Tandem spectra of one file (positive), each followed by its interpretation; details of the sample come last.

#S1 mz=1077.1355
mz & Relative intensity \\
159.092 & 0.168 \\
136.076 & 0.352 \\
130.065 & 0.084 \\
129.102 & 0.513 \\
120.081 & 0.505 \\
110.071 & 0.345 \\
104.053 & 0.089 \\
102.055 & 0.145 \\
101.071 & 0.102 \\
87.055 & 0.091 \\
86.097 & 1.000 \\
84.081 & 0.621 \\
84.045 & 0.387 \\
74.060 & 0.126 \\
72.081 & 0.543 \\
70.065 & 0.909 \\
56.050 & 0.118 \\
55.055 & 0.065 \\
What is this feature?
By mass alone: 159.092 C10H11N2+, 136.076 C8H10NO+, 130.065 C9H8N+, 120.081 C8H10N+, 110.071 C5H8N3+, 102.055 C4H8NO2+, 101.071 C4H9N2O+, 87.055 C3H7N2O+, 86.097 C5H12N+, 84.081 C5H10N+, 84.045 C4H6NO+, 74.060 C3H8NO+, 72.081 C4H10N+, 70.065 C4H8N+, 56.050 C3H6N+, 55.055 C4H7+. Often a marker: 159.092 (tryptophan immonium), 136.076 (tyrosine immonium), 120.081 (phenylalanine immonium); isomers are possible. No formula scored well. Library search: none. RT = 268 s

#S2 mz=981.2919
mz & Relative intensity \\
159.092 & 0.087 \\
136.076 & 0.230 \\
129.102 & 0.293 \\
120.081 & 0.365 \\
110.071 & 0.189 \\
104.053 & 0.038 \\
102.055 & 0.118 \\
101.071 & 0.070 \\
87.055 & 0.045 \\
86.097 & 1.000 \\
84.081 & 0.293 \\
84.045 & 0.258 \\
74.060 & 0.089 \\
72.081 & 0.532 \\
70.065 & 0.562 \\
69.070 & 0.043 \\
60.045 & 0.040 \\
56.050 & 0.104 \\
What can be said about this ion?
By mass alone: 159.092 C10H11N2+, 136.076 C8H10NO+, 120.081 C8H10N+, 110.071 C5H8N3+, 102.055 C4H8NO2+, 101.071 C4H9N2O+, 86.097 C5H12N+, 84.081 C5H10N+, 84.045 C4H6NO+, 74.060 C3H8NO+, 72.081 C4H10N+, 70.065 C4H8N+, 56.050 C3H6N+. Often a marker: 136.076 (tyrosine immonium), 120.081 (phenylalanine immonium), 110.071 (histidine immonium); isomers are possible. No formula scored well. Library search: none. RT = 324 s

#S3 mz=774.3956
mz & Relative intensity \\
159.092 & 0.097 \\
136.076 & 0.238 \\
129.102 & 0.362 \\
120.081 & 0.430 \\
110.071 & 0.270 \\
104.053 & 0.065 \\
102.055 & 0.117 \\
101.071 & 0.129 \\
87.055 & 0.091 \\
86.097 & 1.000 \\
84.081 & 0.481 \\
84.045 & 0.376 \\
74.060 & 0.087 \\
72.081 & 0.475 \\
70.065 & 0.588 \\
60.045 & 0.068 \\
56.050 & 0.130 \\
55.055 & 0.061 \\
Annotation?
By mass alone: 159.092 C10H11N2+, 129.102 C6H13N2O+, 120.081 C8H10N+, 102.055 C4H8NO2+, 101.071 C4H9N2O+, 87.055 C3H7N2O+, 86.097 C5H12N+, 84.081 C5H10N+, 84.045 C4H6NO+, 74.060 C3H8NO+, 72.081 C4H10N+, 70.065 C4H8N+, 60.045 C2H6NO+, 56.050 C3H6N+, 55.055 C4H7+. Often a marker: 120.081 (phenylalanine immonium), 86.097 (leucine or isoleucine immonium), 84.081 (lysine or pipecolate immonium); isomers are possible. No formula scored well. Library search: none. RT = 265 s

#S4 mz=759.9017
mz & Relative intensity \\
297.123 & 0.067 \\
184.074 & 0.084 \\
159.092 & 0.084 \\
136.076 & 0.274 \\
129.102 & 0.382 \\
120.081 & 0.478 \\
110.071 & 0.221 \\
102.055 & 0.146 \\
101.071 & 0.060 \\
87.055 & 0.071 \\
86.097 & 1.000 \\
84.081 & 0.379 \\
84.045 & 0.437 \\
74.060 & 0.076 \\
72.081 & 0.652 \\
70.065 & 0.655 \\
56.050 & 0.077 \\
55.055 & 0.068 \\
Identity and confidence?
By mass alone: 159.092 C10H11N2+, 120.081 C8H10N+, 110.071 C5H8N3+, 102.055 C4H8NO2+, 101.071 C4H9N2O+, 87.055 C3H7N2O+, 86.097 C5H12N+, 84.081 C5H10N+, 84.045 C4H6NO+, 74.060 C3H8NO+, 72.081 C4H10N+, 70.065 C4H8N+, 56.050 C3H6N+, 55.055 C4H7+. Often a marker: 120.081 (phenylalanine immonium), 110.071 (histidine immonium), 84.081 (lysine or pipecolate immonium); isomers are possible. No formula scored well. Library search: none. RT = 325 s

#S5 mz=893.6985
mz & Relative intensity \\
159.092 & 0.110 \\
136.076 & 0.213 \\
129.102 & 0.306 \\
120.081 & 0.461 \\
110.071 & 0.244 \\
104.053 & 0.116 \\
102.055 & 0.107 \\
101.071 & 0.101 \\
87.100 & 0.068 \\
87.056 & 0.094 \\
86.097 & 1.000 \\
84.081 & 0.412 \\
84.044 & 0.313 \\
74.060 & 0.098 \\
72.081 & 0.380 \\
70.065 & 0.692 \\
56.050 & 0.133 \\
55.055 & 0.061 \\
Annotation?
By mass alone: 159.092 C10H11N2+, 136.076 C8H10NO+, 120.081 C8H10N+, 110.071 C5H8N3+, 102.055 C4H8NO2+, 101.071 C4H9N2O+, 87.056 C3H7N2O+, 86.097 C5H12N+, 84.081 C5H10N+, 84.044 C4H6NO+, 74.060 C3H8NO+, 72.081 C4H10N+, 70.065 C4H8N+, 56.050 C3H6N+, 55.055 C4H7+. Often a marker: 136.076 (tyrosine immonium), 120.081 (phenylalanine immonium), 110.071 (histidine immonium); isomers are possible. No formula scored well. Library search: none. RT = 309 s

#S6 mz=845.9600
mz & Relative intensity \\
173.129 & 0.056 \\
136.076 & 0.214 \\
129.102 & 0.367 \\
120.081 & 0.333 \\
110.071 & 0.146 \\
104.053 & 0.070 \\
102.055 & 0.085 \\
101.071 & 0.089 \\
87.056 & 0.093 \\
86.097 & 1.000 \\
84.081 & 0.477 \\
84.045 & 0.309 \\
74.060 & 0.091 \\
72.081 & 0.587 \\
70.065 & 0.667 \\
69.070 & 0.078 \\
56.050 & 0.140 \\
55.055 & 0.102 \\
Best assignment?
By mass alone: 120.081 C8H10N+, 110.071 C5H8N3+, 102.055 C4H8NO2+, 101.071 C4H9N2O+, 87.056 C3H7N2O+, 86.097 C5H12N+, 84.081 C5H10N+, 84.045 C4H6NO+, 74.060 C3H8NO+, 72.081 C4H10N+, 70.065 C4H8N+, 69.070 C5H9+, 56.050 C3H6N+, 55.055 C4H7+. Often a marker: 120.081 (phenylalanine immonium), 86.097 (leucine or isoleucine immonium), 84.081 (lysine or pipecolate immonium); isomers are possible. No formula scored well. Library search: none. RT = 279 s

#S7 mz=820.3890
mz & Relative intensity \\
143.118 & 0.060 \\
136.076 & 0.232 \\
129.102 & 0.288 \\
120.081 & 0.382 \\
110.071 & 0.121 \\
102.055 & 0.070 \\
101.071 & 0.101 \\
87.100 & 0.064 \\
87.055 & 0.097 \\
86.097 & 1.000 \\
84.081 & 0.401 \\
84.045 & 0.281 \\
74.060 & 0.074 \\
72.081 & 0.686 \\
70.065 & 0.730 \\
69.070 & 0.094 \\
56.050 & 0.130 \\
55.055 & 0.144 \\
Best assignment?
By mass alone: 120.081 C8H10N+, 110.071 C5H8N3+, 102.055 C4H8NO2+, 101.071 C4H9N2O+, 87.055 C3H7N2O+, 86.097 C5H12N+, 84.081 C5H10N+, 84.045 C4H6NO+, 74.060 C3H8NO+, 72.081 C4H10N+, 70.065 C4H8N+, 69.070 C5H9+, 56.050 C3H6N+, 55.055 C4H7+. Often a marker: 120.081 (phenylalanine immonium), 86.097 (leucine or isoleucine immonium), 84.081 (lysine or pipecolate immonium); isomers are possible. No formula scored well. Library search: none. RT = 277 s

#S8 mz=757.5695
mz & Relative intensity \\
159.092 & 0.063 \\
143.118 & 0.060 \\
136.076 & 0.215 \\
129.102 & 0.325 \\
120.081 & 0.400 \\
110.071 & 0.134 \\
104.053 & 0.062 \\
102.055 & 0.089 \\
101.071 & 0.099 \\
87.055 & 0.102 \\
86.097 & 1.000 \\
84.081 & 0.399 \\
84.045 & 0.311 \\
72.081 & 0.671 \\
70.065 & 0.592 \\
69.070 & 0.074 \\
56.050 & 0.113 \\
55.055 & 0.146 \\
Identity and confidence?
By mass alone: 159.092 C10H11N2+, 143.118 C7H15N2O+, 136.076 C8H10NO+, 129.102 C6H13N2O+, 120.081 C8H10N+, 110.071 C5H8N3+, 102.055 C4H8NO2+, 101.071 C4H9N2O+, 87.055 C3H7N2O+, 86.097 C5H12N+, 84.081 C5H10N+, 84.045 C4H6NO+, 72.081 C4H10N+, 70.065 C4H8N+, 69.070 C5H9+, 56.050 C3H6N+, 55.055 C4H7+. Often a marker: 136.076 (tyrosine immonium), 120.081 (phenylalanine immonium), 86.097 (leucine or isoleucine immonium); isomers are possible. Ranked ion formulas (unconfirmed): C40H77N4O9+ (95% of fragment height). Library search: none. RT = 280 s

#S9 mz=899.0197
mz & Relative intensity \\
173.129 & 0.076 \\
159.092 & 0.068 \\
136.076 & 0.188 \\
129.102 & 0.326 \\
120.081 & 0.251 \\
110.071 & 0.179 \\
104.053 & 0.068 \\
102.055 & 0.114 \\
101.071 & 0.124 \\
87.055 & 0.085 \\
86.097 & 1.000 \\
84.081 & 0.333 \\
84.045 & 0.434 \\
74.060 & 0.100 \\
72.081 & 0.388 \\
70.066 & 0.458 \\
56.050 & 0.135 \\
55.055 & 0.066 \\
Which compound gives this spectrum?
By mass alone: 159.092 C10H11N2+, 136.076 C8H10NO+, 129.102 C6H13N2O+, 120.081 C8H10N+, 110.071 C5H8N3+, 102.055 C4H8NO2+, 101.071 C4H9N2O+, 87.055 C3H7N2O+, 86.097 C5H12N+, 84.081 C5H10N+, 84.045 C4H6NO+, 74.060 C3H8NO+, 72.081 C4H10N+, 70.066 C4H8N+, 56.050 C3H6N+, 55.055 C4H7+. Often a marker: 136.076 (tyrosine immonium), 120.081 (phenylalanine immonium), 110.071 (histidine immonium); isomers are possible. No formula scored well. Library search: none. RT = 290 s

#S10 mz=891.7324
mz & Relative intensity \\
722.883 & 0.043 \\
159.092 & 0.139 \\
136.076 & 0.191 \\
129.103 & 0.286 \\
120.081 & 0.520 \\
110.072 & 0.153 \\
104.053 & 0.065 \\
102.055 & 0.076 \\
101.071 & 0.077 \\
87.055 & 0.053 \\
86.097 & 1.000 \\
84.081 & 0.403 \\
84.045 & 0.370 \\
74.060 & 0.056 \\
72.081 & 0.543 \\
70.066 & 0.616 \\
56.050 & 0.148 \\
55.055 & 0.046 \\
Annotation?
By mass alone: 159.092 C10H11N2+, 136.076 C8H10NO+, 129.103 C6H13N2O+, 120.081 C8H10N+, 102.055 C4H8NO2+, 101.071 C4H9N2O+, 87.055 C3H7N2O+, 86.097 C5H12N+, 84.081 C5H10N+, 84.045 C4H6NO+, 74.060 C3H8NO+, 72.081 C4H10N+, 70.066 C4H8N+, 56.050 C3H6N+. Often a marker: 136.076 (tyrosine immonium), 120.081 (phenylalanine immonium), 86.097 (leucine or isoleucine immonium); isomers are possible. No formula scored well. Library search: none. RT = 351 s

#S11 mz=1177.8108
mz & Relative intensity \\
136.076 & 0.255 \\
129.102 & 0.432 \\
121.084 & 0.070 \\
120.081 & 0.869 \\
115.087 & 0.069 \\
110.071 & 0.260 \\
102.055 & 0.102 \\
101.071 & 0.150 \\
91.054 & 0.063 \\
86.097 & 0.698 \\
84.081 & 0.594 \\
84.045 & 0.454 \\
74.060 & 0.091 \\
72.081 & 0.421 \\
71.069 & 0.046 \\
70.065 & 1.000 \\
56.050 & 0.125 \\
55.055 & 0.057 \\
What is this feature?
By mass alone: 136.076 C8H10NO+, 120.081 C8H10N+, 115.087 C5H11N2O+, 110.071 C5H8N3+, 102.055 C4H8NO2+, 101.071 C4H9N2O+, 91.054 C7H7+, 86.097 C5H12N+, 84.081 C5H10N+, 84.045 C4H6NO+, 74.060 C3H8NO+, 72.081 C4H10N+, 70.065 C4H8N+, 56.050 C3H6N+, 55.055 C4H7+. Often a marker: 136.076 (tyrosine immonium), 120.081 (phenylalanine immonium), 110.071 (histidine immonium); isomers are possible. No formula scored well. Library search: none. RT = 273 s

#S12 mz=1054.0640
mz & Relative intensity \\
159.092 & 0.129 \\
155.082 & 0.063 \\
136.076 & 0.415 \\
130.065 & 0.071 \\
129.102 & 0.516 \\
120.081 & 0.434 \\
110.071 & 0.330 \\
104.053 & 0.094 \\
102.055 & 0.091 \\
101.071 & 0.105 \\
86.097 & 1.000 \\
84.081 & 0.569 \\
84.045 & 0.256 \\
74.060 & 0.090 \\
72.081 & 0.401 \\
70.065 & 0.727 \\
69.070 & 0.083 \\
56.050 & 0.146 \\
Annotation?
By mass alone: 159.092 C10H11N2+, 155.082 C7H11N2O2+, 136.076 C8H10NO+, 130.065 C9H8N+, 120.081 C8H10N+, 102.055 C4H8NO2+, 101.071 C4H9N2O+, 86.097 C5H12N+, 84.081 C5H10N+, 84.045 C4H6NO+, 74.060 C3H8NO+, 72.081 C4H10N+, 70.065 C4H8N+, 69.070 C5H9+, 56.050 C3H6N+. Often a marker: 136.076 (tyrosine immonium), 120.081 (phenylalanine immonium), 86.097 (leucine or isoleucine immonium); isomers are possible. No formula scored well. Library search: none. RT = 267 s

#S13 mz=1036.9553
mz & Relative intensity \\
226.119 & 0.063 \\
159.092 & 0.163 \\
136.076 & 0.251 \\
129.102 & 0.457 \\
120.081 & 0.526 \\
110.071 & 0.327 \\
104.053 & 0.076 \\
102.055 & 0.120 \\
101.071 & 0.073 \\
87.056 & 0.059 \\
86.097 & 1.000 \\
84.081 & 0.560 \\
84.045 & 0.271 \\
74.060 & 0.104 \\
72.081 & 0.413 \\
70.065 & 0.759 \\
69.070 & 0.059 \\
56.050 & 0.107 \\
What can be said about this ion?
By mass alone: 159.092 C10H11N2+, 136.076 C8H10NO+, 120.081 C8H10N+, 102.055 C4H8NO2+, 101.071 C4H9N2O+, 87.056 C3H7N2O+, 86.097 C5H12N+, 84.081 C5H10N+, 84.045 C4H6NO+, 74.060 C3H8NO+, 72.081 C4H10N+, 70.065 C4H8N+, 69.070 C5H9+, 56.050 C3H6N+. Often a marker: 159.092 (tryptophan immonium), 136.076 (tyrosine immonium), 120.081 (phenylalanine immonium); isomers are possible. No formula scored well. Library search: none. RT = 269 s

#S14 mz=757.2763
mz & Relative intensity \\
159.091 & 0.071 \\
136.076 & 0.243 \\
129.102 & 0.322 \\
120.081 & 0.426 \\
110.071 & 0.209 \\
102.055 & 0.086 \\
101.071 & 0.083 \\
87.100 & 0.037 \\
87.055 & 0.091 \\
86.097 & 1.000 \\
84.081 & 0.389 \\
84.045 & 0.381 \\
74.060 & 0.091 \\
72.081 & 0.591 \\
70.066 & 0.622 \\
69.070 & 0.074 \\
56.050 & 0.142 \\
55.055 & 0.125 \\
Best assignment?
By mass alone: 159.091 C10H11N2+, 136.076 C8H10NO+, 120.081 C8H10N+, 102.055 C4H8NO2+, 101.071 C4H9N2O+, 87.055 C3H7N2O+, 86.097 C5H12N+, 84.081 C5H10N+, 84.045 C4H6NO+, 74.060 C3H8NO+, 72.081 C4H10N+, 70.066 C4H8N+, 69.070 C5H9+, 56.050 C3H6N+, 55.055 C4H7+. Often a marker: 136.076 (tyrosine immonium), 120.081 (phenylalanine immonium), 86.097 (leucine or isoleucine immonium); isomers are possible. No formula scored well. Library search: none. RT = 284 s

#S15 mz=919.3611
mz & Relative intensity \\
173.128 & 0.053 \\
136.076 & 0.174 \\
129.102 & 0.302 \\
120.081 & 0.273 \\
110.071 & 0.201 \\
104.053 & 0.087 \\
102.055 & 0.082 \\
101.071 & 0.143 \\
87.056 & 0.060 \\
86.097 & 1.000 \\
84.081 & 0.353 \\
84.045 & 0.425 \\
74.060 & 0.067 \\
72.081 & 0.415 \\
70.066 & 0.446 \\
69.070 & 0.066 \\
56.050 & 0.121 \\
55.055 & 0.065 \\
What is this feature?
By mass alone: 129.102 C6H13N2O+, 120.081 C8H10N+, 102.055 C4H8NO2+, 101.071 C4H9N2O+, 87.056 C3H7N2O+, 86.097 C5H12N+, 84.081 C5H10N+, 84.045 C4H6NO+, 74.060 C3H8NO+, 72.081 C4H10N+, 70.066 C4H8N+, 69.070 C5H9+, 56.050 C3H6N+, 55.055 C4H7+. Often a marker: 120.081 (phenylalanine immonium), 86.097 (leucine or isoleucine immonium), 84.081 (lysine or pipecolate immonium); isomers are possible. No formula scored well. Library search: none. RT = 287 s

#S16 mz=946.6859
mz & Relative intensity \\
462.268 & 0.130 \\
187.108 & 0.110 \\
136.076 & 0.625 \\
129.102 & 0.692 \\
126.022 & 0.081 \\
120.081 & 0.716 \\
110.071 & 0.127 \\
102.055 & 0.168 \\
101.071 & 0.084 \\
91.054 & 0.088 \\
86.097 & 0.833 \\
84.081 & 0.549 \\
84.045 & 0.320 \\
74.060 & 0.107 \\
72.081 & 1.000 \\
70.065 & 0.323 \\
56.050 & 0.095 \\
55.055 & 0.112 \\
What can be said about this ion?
By mass alone: 120.081 C8H10N+, 110.071 C5H8N3+, 102.055 C4H8NO2+, 101.071 C4H9N2O+, 91.054 C7H7+, 86.097 C5H12N+, 84.081 C5H10N+, 84.045 C4H6NO+, 74.060 C3H8NO+, 72.081 C4H10N+, 70.065 C4H8N+, 56.050 C3H6N+, 55.055 C4H7+. Often a marker: 120.081 (phenylalanine immonium), 86.097 (leucine or isoleucine immonium), 84.081 (lysine or pipecolate immonium); isomers are possible. No formula scored well. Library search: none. RT = 254 s

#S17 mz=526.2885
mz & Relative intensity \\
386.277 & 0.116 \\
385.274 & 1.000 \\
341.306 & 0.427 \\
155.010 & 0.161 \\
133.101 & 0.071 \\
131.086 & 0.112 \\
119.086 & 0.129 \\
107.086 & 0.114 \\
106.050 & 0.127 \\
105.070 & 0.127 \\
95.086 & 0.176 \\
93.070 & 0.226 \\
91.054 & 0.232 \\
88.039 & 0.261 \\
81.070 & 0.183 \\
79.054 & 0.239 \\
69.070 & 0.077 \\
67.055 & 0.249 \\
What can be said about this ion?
By mass alone: 133.101 C10H13+, 131.086 C10H11+, 119.086 C9H11+, 107.086 C8H11+, 106.050 C3H8NO3+, 105.070 C8H9+, 95.086 C7H11+, 93.070 C7H9+, 91.054 C7H7+, 88.039 C3H6NO2+, 81.070 C6H9+, 79.054 C6H7+, 69.070 C5H9+, 67.055 C5H7+. Often a marker: 91.054 (benzyl or tropylium); isomers are possible. No formula scored well. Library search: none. RT = 357 s

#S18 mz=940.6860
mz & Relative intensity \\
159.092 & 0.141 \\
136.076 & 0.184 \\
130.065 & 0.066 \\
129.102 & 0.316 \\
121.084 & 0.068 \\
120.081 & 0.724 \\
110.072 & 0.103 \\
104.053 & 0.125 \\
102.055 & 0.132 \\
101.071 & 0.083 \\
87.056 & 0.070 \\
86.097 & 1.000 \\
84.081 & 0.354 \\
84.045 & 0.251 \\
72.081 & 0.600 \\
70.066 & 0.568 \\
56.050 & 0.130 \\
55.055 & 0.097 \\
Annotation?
By mass alone: 159.092 C10H11N2+, 136.076 C8H10NO+, 130.065 C9H8N+, 129.102 C6H13N2O+, 120.081 C8H10N+, 102.055 C4H8NO2+, 101.071 C4H9N2O+, 87.056 C3H7N2O+, 86.097 C5H12N+, 84.081 C5H10N+, 84.045 C4H6NO+, 72.081 C4H10N+, 70.066 C4H8N+, 56.050 C3H6N+, 55.055 C4H7+. Often a marker: 136.076 (tyrosine immonium), 120.081 (phenylalanine immonium), 86.097 (leucine or isoleucine immonium); isomers are possible. No formula scored well. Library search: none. RT = 346 s

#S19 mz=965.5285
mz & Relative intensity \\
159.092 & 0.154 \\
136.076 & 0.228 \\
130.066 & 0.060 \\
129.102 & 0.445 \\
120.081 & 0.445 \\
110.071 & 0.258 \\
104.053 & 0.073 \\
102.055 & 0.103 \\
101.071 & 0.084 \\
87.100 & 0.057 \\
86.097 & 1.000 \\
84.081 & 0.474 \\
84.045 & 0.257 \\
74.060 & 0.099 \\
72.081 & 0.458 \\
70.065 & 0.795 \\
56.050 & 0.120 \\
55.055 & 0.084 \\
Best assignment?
By mass alone: 159.092 C10H11N2+, 136.076 C8H10NO+, 130.066 C9H8N+, 120.081 C8H10N+, 102.055 C4H8NO2+, 101.071 C4H9N2O+, 86.097 C5H12N+, 84.081 C5H10N+, 84.045 C4H6NO+, 74.060 C3H8NO+, 72.081 C4H10N+, 70.065 C4H8N+, 56.050 C3H6N+, 55.055 C4H7+. Often a marker: 159.092 (tryptophan immonium), 136.076 (tyrosine immonium), 120.081 (phenylalanine immonium); isomers are possible. No formula scored well. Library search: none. RT = 268 s

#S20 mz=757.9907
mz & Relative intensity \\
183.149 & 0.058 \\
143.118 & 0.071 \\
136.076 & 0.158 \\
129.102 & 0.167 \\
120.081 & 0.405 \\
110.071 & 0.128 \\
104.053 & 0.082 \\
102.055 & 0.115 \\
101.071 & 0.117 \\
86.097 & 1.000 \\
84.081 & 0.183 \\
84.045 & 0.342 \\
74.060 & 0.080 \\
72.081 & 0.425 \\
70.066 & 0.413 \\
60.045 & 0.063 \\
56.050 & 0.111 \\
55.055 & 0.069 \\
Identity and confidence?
By mass alone: 143.118 C7H15N2O+, 136.076 C8H10NO+, 129.102 C6H13N2O+, 120.081 C8H10N+, 110.071 C5H8N3+, 102.055 C4H8NO2+, 101.071 C4H9N2O+, 86.097 C5H12N+, 84.081 C5H10N+, 84.045 C4H6NO+, 74.060 C3H8NO+, 72.081 C4H10N+, 70.066 C4H8N+, 60.045 C2H6NO+, 56.050 C3H6N+, 55.055 C4H7+. Often a marker: 136.076 (tyrosine immonium), 120.081 (phenylalanine immonium), 86.097 (leucine or isoleucine immonium); isomers are possible. No formula scored well. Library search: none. RT = 288 s

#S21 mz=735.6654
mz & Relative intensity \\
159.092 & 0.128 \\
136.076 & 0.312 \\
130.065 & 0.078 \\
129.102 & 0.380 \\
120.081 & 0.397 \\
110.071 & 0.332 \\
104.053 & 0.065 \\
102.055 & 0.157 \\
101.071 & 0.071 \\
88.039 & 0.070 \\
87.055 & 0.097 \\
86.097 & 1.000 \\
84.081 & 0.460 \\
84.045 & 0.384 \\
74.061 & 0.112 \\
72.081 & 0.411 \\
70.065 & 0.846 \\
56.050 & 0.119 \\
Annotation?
By mass alone: 159.092 C10H11N2+, 130.065 C9H8N+, 129.102 C6H13N2O+, 120.081 C8H10N+, 110.071 C5H8N3+, 102.055 C4H8NO2+, 101.071 C4H9N2O+, 88.039 C3H6NO2+, 87.055 C3H7N2O+, 86.097 C5H12N+, 84.081 C5H10N+, 84.045 C4H6NO+, 74.061 C3H8NO+, 72.081 C4H10N+, 70.065 C4H8N+, 56.050 C3H6N+. Often a marker: 120.081 (phenylalanine immonium), 110.071 (histidine immonium), 86.097 (leucine or isoleucine immonium); isomers are possible. No formula scored well. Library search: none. RT = 267 s

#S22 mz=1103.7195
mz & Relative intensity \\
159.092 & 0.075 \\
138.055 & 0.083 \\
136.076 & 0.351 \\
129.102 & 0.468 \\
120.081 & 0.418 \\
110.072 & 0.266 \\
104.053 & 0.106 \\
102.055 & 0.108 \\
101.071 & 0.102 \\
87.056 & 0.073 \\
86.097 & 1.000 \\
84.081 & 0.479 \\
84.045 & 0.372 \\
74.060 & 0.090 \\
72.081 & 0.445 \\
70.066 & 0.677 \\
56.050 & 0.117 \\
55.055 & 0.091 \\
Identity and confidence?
By mass alone: 159.092 C10H11N2+, 138.055 C7H8NO2+, 136.076 C8H10NO+, 120.081 C8H10N+, 102.055 C4H8NO2+, 101.071 C4H9N2O+, 87.056 C3H7N2O+, 86.097 C5H12N+, 84.081 C5H10N+, 84.045 C4H6NO+, 74.060 C3H8NO+, 72.081 C4H10N+, 70.066 C4H8N+, 56.050 C3H6N+, 55.055 C4H7+. Often a marker: 136.076 (tyrosine immonium), 120.081 (phenylalanine immonium), 86.097 (leucine or isoleucine immonium); isomers are possible. No formula scored well. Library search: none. RT = 286 s

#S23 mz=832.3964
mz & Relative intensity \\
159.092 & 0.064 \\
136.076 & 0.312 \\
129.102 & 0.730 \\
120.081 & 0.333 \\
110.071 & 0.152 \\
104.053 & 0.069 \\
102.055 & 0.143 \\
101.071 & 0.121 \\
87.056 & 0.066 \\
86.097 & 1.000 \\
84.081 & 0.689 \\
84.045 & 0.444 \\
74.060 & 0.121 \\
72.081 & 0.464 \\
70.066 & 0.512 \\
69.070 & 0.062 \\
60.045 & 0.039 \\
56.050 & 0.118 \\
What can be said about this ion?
By mass alone: 159.092 C10H11N2+, 120.081 C8H10N+, 110.071 C5H8N3+, 102.055 C4H8NO2+, 101.071 C4H9N2O+, 87.056 C3H7N2O+, 86.097 C5H12N+, 84.081 C5H10N+, 84.045 C4H6NO+, 74.060 C3H8NO+, 72.081 C4H10N+, 70.066 C4H8N+, 69.070 C5H9+, 56.050 C3H6N+. Often a marker: 120.081 (phenylalanine immonium), 110.071 (histidine immonium), 86.097 (leucine or isoleucine immonium); isomers are possible. No formula scored well. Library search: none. RT = 258 s

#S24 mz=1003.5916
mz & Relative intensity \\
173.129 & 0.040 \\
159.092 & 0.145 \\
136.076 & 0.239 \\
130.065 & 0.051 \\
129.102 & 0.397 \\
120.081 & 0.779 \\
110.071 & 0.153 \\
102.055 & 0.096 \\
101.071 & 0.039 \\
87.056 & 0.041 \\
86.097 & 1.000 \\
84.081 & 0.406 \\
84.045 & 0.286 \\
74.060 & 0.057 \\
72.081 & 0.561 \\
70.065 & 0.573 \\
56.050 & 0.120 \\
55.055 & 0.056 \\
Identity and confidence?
By mass alone: 159.092 C10H11N2+, 136.076 C8H10NO+, 130.065 C9H8N+, 120.081 C8H10N+, 110.071 C5H8N3+, 102.055 C4H8NO2+, 86.097 C5H12N+, 84.081 C5H10N+, 84.045 C4H6NO+, 74.060 C3H8NO+, 72.081 C4H10N+, 70.065 C4H8N+, 56.050 C3H6N+, 55.055 C4H7+. Often a marker: 136.076 (tyrosine immonium), 120.081 (phenylalanine immonium), 110.071 (histidine immonium); isomers are possible. No formula scored well. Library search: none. RT = 353 s

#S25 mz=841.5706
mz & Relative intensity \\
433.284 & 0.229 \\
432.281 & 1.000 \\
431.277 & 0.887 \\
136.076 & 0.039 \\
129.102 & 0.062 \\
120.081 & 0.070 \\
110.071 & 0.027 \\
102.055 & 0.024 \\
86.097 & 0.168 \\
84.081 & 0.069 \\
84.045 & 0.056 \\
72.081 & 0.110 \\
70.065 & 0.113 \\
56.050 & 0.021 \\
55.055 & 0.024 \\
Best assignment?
By mass alone: 129.102 C6H13N2O+, 120.081 C8H10N+, 86.097 C5H12N+, 84.081 C5H10N+, 84.045 C4H6NO+, 72.081 C4H10N+, 70.065 C4H8N+. Often a marker: 86.097 (leucine or isoleucine immonium); isomers are possible. No formula scored well. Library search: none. RT = 283 s
